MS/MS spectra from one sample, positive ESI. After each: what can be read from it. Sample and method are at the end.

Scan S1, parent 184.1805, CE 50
86.0962 100 C5H12N+ (loss of C5H10N2)
124.9996 84
60.0808 21 C3H10N+
98.9845 18
72.0807 13 C4H10N+
113.1079 9 C6H13N2+ (loss of C4H9N)
45.0335 7
91.0727 7
71.0732 7
ID: Best ion formula, uncertain: C10H22N3+. Estimated probability 0.84. The spectrum may be mixed. Retention time: 15.5 min.

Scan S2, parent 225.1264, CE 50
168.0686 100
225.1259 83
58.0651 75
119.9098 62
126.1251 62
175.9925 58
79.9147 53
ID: The ion is C8H21N2O3S+. This scan alone may not settle the call. Retention time: 15.5 min.

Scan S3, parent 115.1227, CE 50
72.0807 100 C4H10N+ (loss of C2H5N)
55.0542 30 C4H7+ (loss of C2H8N2)
70.0652 17 C4H8N+ (loss of C2H7N)
115.1231 14 C6H15N2+ (precursor)
82.0998 5
67.0794 5
91.9444 5
74.0848 4
ID: Ion C6H15N2+, likely [M+H]+ of C6H14N2; structure open. Estimated probability 0.73. Retention time: 15.5 min.
Candidates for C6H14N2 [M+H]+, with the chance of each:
  2,4,5-trimethylimidazolidine, CC1NC(C)C(C)N1: 0.05
  2-methyl-1,3-diazepane, CC1NCCCCN1: 0.04
  N'-ethenylbutane-1,4-diamine, C=CNCCCCN: 0.04
  2-(aziridin-1-yl)-2-methylpropan-1-amine, CC(C)(CN)N1CC1: 0.03
  not listed: 0.84

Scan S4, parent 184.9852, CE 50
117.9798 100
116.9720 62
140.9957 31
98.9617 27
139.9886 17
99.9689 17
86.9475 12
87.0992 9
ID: Likely inorganic or metal-containing ion. Estimated probability 0.80. Retention time: 15.5 min.

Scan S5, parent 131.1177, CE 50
131.1178 100 C6H15N2O+ (precursor)
88.0755 20 C4H10NO+ (loss of C2H5N)
57.0698 17 C4H9+ (loss of C2H6N2O)
46.9800 12
ID: Ion C6H15N2O+, likely [M+H]+ of C6H14N2O; structure open. Estimated probability 0.86. Retention time: 15.5 min.

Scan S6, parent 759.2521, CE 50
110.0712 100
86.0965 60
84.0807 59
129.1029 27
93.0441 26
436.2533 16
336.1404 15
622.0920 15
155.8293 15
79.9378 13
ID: No formula scored well. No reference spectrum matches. The spectrum may be mixed. Retention time: 15.5 min.

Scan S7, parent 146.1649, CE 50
72.0808 100 C4H10N+ (loss of C3H10N2)
58.0652 20 C3H8N+ (loss of C4H12N2)
112.1121 13
128.9550 12
ID: Likely spermidine, NCCCCNCCCN or a close isomer (C7H19N3, [M+H]+). Estimated probability 0.83. Retention time: 15.5 min.
Candidates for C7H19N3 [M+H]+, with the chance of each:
  spermidine, NCCCCNCCCN: 0.45
  not listed: 0.55

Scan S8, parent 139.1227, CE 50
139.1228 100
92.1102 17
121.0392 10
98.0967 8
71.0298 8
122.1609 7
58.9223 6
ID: Best ion formula, uncertain: C8H15N2+. Retention time: 15.5 min.

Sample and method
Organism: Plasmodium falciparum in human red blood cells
Mass spectrometer: Thermo Orbitrap Exploris 240
This injection: dose: 41 µM; time: 8 h; health: infected; strain: PfD7-GFP; material: red blood cells; chromatography: HILIC; Atlantis Premier BEH Z-HILIC (100 x 2.1mm, 1.7um)
Title: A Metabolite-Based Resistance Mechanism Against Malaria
